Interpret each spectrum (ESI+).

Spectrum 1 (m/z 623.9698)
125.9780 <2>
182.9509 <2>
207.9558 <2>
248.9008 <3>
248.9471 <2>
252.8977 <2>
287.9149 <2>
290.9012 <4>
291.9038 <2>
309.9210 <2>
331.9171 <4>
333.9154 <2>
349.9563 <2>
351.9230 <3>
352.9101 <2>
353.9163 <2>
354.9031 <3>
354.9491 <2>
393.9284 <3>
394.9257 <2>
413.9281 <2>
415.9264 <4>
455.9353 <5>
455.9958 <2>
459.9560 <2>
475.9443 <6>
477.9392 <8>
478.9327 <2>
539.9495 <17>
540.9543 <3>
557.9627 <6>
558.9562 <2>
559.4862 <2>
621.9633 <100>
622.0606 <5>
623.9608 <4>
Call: Reads as inorganic or metal-containing ion. Estimated probability 0.80. Observed at 13.8 min.

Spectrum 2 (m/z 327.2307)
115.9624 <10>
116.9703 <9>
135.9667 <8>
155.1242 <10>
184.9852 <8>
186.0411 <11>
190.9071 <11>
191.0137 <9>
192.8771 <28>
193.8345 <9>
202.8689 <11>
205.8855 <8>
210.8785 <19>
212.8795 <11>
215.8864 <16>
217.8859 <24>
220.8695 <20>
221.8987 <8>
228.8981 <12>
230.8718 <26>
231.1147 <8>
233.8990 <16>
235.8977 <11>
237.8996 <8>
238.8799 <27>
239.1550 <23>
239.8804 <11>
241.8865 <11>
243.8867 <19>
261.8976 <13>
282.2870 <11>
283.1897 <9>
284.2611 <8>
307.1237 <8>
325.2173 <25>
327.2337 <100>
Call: Tentative composition C22H31O2+. This scan alone may not settle the call. Some main peaks are unassigned, so the spectrum may be mixed. Observed at 15.7 min.

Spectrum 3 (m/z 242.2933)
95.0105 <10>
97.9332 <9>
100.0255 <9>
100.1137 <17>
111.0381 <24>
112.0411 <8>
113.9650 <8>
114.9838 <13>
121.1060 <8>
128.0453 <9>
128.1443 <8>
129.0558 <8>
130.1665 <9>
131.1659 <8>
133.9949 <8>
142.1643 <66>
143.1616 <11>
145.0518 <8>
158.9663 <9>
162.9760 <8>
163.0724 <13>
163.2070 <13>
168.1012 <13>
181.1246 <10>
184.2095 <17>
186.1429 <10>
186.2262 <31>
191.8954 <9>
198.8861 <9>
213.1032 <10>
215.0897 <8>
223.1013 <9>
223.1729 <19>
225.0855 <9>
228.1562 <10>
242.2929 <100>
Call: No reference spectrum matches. Formula: undetermined. Observed at 16.1 min.

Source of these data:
Acquired on: maXis
Study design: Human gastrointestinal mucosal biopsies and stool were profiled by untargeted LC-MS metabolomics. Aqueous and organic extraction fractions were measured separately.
Run type: blank
Method: aqueous extract, maXis
Dataset: Human dataset
